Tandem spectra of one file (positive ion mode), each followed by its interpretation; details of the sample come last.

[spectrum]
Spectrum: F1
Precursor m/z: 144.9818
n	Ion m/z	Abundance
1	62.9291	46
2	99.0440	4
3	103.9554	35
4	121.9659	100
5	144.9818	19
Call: Reads as inorganic or metal-containing ion. Retention 2.7 min.

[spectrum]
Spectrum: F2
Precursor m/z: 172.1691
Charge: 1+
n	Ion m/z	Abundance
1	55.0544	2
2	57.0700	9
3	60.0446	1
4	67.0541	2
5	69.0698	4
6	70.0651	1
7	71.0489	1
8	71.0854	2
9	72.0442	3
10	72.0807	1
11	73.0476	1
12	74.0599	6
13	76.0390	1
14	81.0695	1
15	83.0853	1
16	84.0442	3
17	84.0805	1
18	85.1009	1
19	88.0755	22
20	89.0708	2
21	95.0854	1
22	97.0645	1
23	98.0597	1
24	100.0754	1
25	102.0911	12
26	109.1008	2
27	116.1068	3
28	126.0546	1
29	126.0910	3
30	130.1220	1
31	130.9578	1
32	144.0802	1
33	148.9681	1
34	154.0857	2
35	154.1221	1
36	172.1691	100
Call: Likely Decanamide, CCCCCCCCCC(N)=O (C10H21NO, [M+H]+). Class: Fatty Acyls. Retention 2.8 min.
Structure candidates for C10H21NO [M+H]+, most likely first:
- Decanamide, CCCCCCCCCC(N)=O 0.70
- something else 0.30
Fragment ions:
- 172.1691: precursor
- 130.1220: C7H16NO+ (loss of C3H6)
- 116.1068: C6H14NO+ (loss of C4H8)
- 109.1008: C8H13+ (loss of C2H9NO)
- 102.0911: C5H12NO+ (loss of C5H10)
- 100.0754: C5H10NO+ (loss of C5H12)
- 95.0854: C7H11+ (loss of C3H11NO)
- 88.0755: C4H10NO+ (loss of C6H12)
- 85.1009: C6H13+ (loss of C4H9NO)
- 84.0805: C5H10N+ (loss of C5H12O)
- 83.0853: C6H11+ (loss of C4H11NO)
- 81.0695: C6H9+ (loss of C4H13NO)
- 74.0599: C3H8NO+ (loss of C7H14)
- 72.0807: C4H10N+
- 72.0442: C3H6NO+
- 71.0854: C5H11+
- 71.0489: C4H7O+
- 70.0651: C4H8N+
- 69.0698: C5H9+
- 67.0541: C5H7+
- 60.0446: C2H6NO+
- 57.0700: C4H9+
- 55.0544: C4H7+

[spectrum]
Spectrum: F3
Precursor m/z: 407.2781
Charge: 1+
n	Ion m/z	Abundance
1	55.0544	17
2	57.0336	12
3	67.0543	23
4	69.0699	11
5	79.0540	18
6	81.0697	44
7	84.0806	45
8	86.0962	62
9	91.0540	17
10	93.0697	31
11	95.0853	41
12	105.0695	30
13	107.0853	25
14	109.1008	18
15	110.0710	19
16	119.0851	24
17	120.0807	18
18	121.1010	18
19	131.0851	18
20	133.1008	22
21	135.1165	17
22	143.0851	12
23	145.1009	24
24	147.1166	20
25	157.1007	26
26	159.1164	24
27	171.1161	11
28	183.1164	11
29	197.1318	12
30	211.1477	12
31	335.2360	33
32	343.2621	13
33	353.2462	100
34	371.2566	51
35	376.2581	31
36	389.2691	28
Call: Precursor loses 2 H2O to 371.2566, 3 H2O to 353.2462, CH2O2 + H2O to 343.2621. By mass alone: 171.1161 C13H15+, 159.1164 C12H15+, 157.1007 C12H13+, 147.1166 C11H15+, 145.1009 C11H13+, 143.0851 C11H11+, 135.1165 C10H15+, 133.1008 C10H13+, 131.0851 C10H11+, 121.1010 C9H13+, 120.0807 C8H10N+, 119.0851 C9H11+, 110.0710 C5H8N3+, 109.1008 C8H13+, 107.0853 C8H11+, 105.0695 C8H9+, 95.0853 C7H11+, 93.0697 C7H9+, 91.0540 C7H7+, 86.0962 C5H12N+, 84.0806 C5H10N+, 81.0697 C6H9+, 79.0540 C6H7+, 69.0699 C5H9+, 67.0543 C5H7+, 57.0336 C3H5O+, 55.0544 C4H7+. Retention 2.8 min.

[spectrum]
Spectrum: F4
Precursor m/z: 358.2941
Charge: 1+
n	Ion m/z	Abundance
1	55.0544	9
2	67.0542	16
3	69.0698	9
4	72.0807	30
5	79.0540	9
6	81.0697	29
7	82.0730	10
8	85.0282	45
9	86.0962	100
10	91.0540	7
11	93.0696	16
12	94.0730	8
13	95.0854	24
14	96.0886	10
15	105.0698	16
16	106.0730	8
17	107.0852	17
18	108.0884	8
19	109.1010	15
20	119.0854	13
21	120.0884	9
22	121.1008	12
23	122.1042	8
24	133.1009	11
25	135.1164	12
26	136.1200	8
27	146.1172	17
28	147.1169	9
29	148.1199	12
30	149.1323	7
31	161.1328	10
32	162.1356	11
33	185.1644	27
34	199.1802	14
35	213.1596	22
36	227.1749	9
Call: Tentative composition C20H40NO4+. A better scan would help confirm this. Retention 2.8 min.
Fragment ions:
- 161.1328: C12H17+
- 149.1323: C11H17+
- 147.1169: C11H15+
- 146.1172: C7H16NO2+
- 135.1164: C10H15+
- 133.1009: C10H13+
- 121.1008: C9H13+
- 119.0854: C9H11+
- 109.1010: C8H13+
- 107.0852: C8H11+
- 105.0698: C8H9+
- 95.0854: C7H11+
- 93.0696: C7H9+
- 91.0540: C7H7+
- 86.0962: C5H12N+
- 85.0282: C4H5O2+
- 81.0697: C6H9+
- 79.0540: C6H7+
- 72.0807: C4H10N+
- 69.0698: C5H9+
- 67.0542: C5H7+
- 55.0544: C4H7+

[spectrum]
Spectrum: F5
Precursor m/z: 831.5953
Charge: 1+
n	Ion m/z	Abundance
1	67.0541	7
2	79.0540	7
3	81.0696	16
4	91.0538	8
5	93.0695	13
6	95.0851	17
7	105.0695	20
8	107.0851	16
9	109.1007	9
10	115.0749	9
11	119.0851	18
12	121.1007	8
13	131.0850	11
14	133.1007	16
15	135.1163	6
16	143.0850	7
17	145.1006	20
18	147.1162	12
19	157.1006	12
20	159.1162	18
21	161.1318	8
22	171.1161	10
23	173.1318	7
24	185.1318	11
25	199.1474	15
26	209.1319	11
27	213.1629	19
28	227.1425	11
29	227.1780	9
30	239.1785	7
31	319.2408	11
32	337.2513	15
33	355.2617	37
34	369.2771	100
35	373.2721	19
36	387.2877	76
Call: Tentative composition C44H83N2O12+. This ion alone may not settle the call. Retention 2.8 min.
Fragment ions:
- 387.2877: C25H39O3+
- 373.2721: C24H37O3+
- 369.2771: C25H37O2+
- 355.2617: C24H35O2+
- 337.2513: C24H33O+
- 319.2408: C24H31+
- 239.1785: C18H23+
- 227.1780: C17H23+
- 227.1425: C16H19O+
- 213.1629: C16H21+
- 209.1319: C16H17+
- 199.1474: C15H19+
- 185.1318: C14H17+
- 173.1318: C13H17+
- 171.1161: C13H15+
- 161.1318: C12H17+
- 159.1162: C12H15+
- 157.1006: C12H13+
- 147.1162: C11H15+
- 145.1006: C11H13+
- 143.0850: C11H11+
- 135.1163: C10H15+
- 133.1007: C10H13+
- 131.0850: C10H11+
- 121.1007: C9H13+
- 119.0851: C9H11+
- 115.0749: C6H11O2+
- 109.1007: C8H13+
- 107.0851: C8H11+
- 105.0695: C8H9+
- 95.0851: C7H11+
- 93.0695: C7H9+
- 91.0538: C7H7+
- 81.0696: C6H9+
- 79.0540: C6H7+
- 67.0541: C5H7+

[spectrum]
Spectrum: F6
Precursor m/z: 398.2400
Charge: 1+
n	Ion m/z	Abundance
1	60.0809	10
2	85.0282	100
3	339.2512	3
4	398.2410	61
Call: C21H33N3NaO3+; most likely C21H33N3O3 as [M+Na]+. No structure assigned. This ion alone may not settle the call. Retention 2.8 min.
Fragment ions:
- 398.2410: precursor
- 85.0282: C4H5O2+
- 60.0809: C3H10N+

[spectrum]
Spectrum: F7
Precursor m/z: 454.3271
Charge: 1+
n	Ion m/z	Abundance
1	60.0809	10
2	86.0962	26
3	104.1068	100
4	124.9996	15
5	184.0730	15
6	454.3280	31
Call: Likely the lipid LPC O-14:0 (C22H48NO6P, [M+H]+). Retention 2.9 min.
Fragment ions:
- 454.3280: precursor
- 184.0730: C5H15NO4P+
- 124.9996: C2H6O4P+
- 104.1068: C5H14NO+
- 86.0962: C5H12N+
- 60.0809: C3H10N+

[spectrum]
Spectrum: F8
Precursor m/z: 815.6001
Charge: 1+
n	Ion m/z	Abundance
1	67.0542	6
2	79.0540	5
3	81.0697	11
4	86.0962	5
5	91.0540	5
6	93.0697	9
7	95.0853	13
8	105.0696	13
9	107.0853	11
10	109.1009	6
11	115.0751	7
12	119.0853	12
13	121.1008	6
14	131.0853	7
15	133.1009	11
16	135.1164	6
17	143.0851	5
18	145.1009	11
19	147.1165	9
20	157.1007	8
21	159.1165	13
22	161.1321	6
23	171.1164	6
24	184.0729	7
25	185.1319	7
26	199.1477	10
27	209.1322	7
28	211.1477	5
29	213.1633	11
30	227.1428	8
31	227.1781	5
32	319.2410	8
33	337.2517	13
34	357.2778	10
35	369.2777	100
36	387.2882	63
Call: By mass alone: 171.1164 C13H15+, 161.1321 C12H17+, 159.1165 C12H15+, 157.1007 C12H13+, 147.1165 C11H15+, 145.1009 C11H13+, 135.1164 C10H15+, 133.1009 C10H13+, 131.0853 C10H11+, 121.1008 C9H13+, 119.0853 C9H11+, 115.0751 C6H11O2+, 109.1009 C8H13+, 107.0853 C8H11+, 105.0696 C8H9+, 95.0853 C7H11+, 93.0697 C7H9+, 91.0540 C7H7+, 81.0697 C6H9+, 67.0542 C5H7+. Retention 2.9 min.

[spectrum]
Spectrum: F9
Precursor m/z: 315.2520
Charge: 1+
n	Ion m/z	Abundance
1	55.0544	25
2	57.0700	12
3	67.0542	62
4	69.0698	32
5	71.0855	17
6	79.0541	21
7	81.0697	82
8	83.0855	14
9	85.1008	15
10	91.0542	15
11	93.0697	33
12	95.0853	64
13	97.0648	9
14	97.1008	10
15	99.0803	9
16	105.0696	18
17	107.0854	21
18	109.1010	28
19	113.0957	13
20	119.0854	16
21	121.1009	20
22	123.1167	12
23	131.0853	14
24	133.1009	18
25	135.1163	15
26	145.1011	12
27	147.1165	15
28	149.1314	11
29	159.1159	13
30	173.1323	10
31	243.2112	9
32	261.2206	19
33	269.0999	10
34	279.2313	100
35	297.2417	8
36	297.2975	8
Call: C18H35O4+; most likely C18H34O4 as [M+H]+. No structure assigned. Class: Fatty Acyls. Retention 2.9 min.
Fragment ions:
- 297.2417: C18H33O3+ (loss of H2O)
- 279.2313: C18H31O2+ (loss of 2 H2O)
- 261.2206: C18H29O+ (loss of 3 H2O)
- 243.2112: C18H27+ (loss of H8O4)
- 173.1323: C13H17+
- 159.1159: C12H15+
- 149.1314: C11H17+
- 147.1165: C11H15+
- 145.1011: C11H13+
- 135.1163: C10H15+
- 133.1009: C10H13+
- 131.0853: C10H11+
- 123.1167: C9H15+
- 121.1009: C9H13+
- 119.0854: C9H11+
- 113.0957: C7H13O+
- 109.1010: C8H13+
- 107.0854: C8H11+
- 105.0696: C8H9+
- 99.0803: C6H11O+
- 97.1008: C7H13+
- 97.0648: C6H9O+
- 95.0853: C7H11+
- 93.0697: C7H9+
- 91.0542: C7H7+
- 85.1008: C6H13+
- 83.0855: C6H11+
- 81.0697: C6H9+
- 79.0541: C6H7+
- 71.0855: C5H11+
- 69.0698: C5H9+
- 67.0542: C5H7+
- 57.0700: C4H9+
- 55.0544: C4H7+

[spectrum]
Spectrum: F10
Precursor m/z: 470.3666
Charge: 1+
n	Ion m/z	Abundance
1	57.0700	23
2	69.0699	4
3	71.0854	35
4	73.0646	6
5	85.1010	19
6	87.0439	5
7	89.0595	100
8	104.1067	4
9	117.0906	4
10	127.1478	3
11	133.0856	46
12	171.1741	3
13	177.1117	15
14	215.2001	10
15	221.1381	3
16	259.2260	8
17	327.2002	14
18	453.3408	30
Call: Tentatively CCCCCCCCCOCCOCCOCCOCCOCCOCCOCCO or a related isomer (C23H48O8, [M+NH4]+). Class: Organooxygen compounds. Retention 2.9 min.
Structure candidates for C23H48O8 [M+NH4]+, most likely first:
- CCCCCCCCCOCCOCCOCCOCCOCCOCCOCCO 0.41
- CCC(C)CCCCCOCCOCCOCCOCCOCCOCCOCCO (in silico) 0.03
- CC(C)CCCCCCOCCOCCOCCOCCOCCOCCOCCO (in silico) 0.03
- something else 0.53
Fragment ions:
- 453.3408: C23H49O8+ (loss of NH3)
- 327.2002: C14H31O8+
- 215.2001: C13H27O2+
- 177.1117: C8H17O4+
- 133.0856: C6H13O3+
- 117.0906: C6H13O2+
- 89.0595: C4H9O2+
- 87.0439: C4H7O2+
- 85.1010: C6H13+
- 73.0646: C4H9O+
- 71.0854: C5H11+
- 57.0700: C4H9+

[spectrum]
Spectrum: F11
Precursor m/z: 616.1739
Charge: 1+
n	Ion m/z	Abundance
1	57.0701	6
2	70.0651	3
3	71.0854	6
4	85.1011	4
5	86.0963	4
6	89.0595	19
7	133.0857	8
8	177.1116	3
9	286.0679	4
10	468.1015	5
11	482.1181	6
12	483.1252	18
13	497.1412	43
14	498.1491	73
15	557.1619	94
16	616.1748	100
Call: By mass alone: 133.0857 C6H13O3+, 89.0595 C4H9O2+, 71.0854 C5H11+, 57.0701 C4H9+. Retention 2.9 min.

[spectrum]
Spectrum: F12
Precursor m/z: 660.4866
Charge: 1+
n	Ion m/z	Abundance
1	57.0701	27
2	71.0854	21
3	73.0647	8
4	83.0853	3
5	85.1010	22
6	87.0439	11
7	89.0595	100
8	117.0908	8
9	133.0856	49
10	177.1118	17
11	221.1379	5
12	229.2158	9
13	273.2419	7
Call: Tentatively CCCCCCCCCCOCCOCCOCCOCCOCCOCCOCCOCCOCCOCCOCCO or a related isomer (C32H66O12, [M+NH4]+). Class: Organooxygen compounds. Retention 2.9 min.
Structure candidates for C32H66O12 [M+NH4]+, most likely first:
- CCCCCCCCCCOCCOCCOCCOCCOCCOCCOCCOCCOCCOCCOCCO 0.60
- something else 0.40
Fragment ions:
- 273.2419: C16H33O3+
- 229.2158: C14H29O2+
- 221.1379: C10H21O5+
- 177.1118: C8H17O4+
- 133.0856: C6H13O3+
- 117.0908: C6H13O2+
- 89.0595: C4H9O2+
- 87.0439: C4H7O2+
- 85.1010: C6H13+
- 73.0647: C4H9O+
- 71.0854: C5H11+
- 57.0701: C4H9+

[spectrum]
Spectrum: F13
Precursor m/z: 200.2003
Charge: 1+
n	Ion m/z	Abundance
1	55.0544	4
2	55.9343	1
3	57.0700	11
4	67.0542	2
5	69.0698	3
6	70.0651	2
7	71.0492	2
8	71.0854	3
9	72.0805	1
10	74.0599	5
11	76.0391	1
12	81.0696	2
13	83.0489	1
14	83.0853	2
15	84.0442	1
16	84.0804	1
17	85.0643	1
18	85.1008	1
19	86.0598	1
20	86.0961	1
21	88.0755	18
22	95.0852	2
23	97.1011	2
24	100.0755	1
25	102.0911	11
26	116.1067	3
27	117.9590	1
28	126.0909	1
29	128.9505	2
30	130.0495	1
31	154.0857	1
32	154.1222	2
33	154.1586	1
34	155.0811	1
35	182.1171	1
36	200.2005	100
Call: [M+H]+ of C12H25NO; probably Dodecanamide, CCCCCCCCCCCC(N)=O or a near isomer. Class: Fatty Acyls. Retention 2.9 min.
Structure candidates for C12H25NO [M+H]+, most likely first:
- Dodecanamide, CCCCCCCCCCCC(N)=O 0.74
- something else 0.26
Fragment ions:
- 200.2005: precursor
- 154.1586: C10H20N+ (loss of C2H6O)
- 116.1067: C6H14NO+ (loss of C6H12)
- 102.0911: C5H12NO+ (loss of C7H14)
- 100.0755: C5H10NO+
- 97.1011: C7H13+
- 95.0852: C7H11+
- 88.0755: C4H10NO+
- 86.0961: C5H12N+
- 86.0598: C4H8NO+
- 85.1008: C6H13+
- 85.0643: C5H9O+
- 84.0804: C5H10N+
- 83.0853: C6H11+
- 81.0696: C6H9+
- 74.0599: C3H8NO+
- 72.0805: C4H10N+
- 71.0854: C5H11+
- 71.0492: C4H7O+
- 70.0651: C4H8N+
- 69.0698: C5H9+
- 67.0542: C5H7+
- 57.0700: C4H9+
- 55.0544: C4H7+

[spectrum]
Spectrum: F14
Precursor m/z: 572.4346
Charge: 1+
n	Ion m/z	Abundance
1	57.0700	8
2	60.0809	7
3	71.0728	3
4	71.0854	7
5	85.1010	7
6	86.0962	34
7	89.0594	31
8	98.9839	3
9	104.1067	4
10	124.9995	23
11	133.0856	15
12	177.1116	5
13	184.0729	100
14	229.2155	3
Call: By mass alone: 133.0856 C6H13O3+, 89.0594 C4H9O2+, 86.0962 C5H12N+, 85.1010 C6H13+, 71.0854 C5H11+, 60.0809 C3H10N+, 57.0700 C4H9+. Retention 3.0 min.

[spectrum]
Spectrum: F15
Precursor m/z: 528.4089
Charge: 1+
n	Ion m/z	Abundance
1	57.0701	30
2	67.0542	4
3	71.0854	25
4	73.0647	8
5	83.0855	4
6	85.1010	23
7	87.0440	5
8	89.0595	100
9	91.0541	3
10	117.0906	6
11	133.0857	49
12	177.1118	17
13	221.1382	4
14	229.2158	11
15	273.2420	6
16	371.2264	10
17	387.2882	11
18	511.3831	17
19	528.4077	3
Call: [M+NH4]+ of C26H54O9; probably CCCCCCCCCCOCCOCCOCCOCCOCCOCCOCCOCCO or a near isomer. Class: Organooxygen compounds. Retention 3.0 min.
Structure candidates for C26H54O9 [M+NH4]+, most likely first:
- CCCCCCCCCCOCCOCCOCCOCCOCCOCCOCCOCCO 0.70
- something else 0.30
Fragment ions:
- 528.4077: precursor
- 511.3831: C26H55O9+ (loss of NH3)
- 371.2264: C16H35O9+
- 273.2420: C16H33O3+
- 229.2158: C14H29O2+
- 221.1382: C10H21O5+
- 177.1118: C8H17O4+
- 133.0857: C6H13O3+
- 117.0906: C6H13O2+
- 89.0595: C4H9O2+
- 87.0440: C4H7O2+
- 85.1010: C6H13+
- 73.0647: C4H9O+
- 71.0854: C5H11+
- 57.0701: C4H9+

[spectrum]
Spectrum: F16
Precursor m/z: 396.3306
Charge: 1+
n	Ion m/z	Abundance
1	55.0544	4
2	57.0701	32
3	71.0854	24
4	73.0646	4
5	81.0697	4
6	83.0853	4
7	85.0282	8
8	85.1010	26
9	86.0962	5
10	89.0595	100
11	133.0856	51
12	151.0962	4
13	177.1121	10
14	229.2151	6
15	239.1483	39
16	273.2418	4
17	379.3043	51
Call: Tentatively 2-[2-[2-[2-(2-decoxyethoxy)ethoxy]ethoxy]ethoxy]ethanol, CCCCCCCCCCOCCOCCOCCOCCOCCO or a related isomer (C20H42O6, [M+NH4]+). Class: Organooxygen compounds. Retention 3.0 min.
Structure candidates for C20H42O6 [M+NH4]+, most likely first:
- 2-[2-[2-[2-(2-decoxyethoxy)ethoxy]ethoxy]ethoxy]ethanol, CCCCCCCCCCOCCOCCOCCOCCOCCO 0.51
- CCCCC(C)CCCCOCCOCCOCCOCCOCCO 0.06
- CCCCCCC(C)CCOCCOCCOCCOCCOCCO 0.05
- CC(C)CCCCCCCOCCOCCOCCOCCOCCO 0.04
- CCCCCC(C)CCCOCCOCCOCCOCCOCCO 0.04
- something else 0.30
Fragment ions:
- 379.3043: C20H43O6+ (loss of NH3)
- 239.1483: C10H23O6+
- 177.1121: C8H17O4+
- 133.0856: C6H13O3+
- 89.0595: C4H9O2+
- 85.1010: C6H13+
- 85.0282: C4H5O2+
- 71.0854: C5H11+
- 57.0701: C4H9+

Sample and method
Sample origin: Mus musculus
Acquired on: Q Exactive
Method: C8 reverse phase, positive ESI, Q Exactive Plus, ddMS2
Material: stomach tissue
Dataset: Mice GIMap Stomach Positive
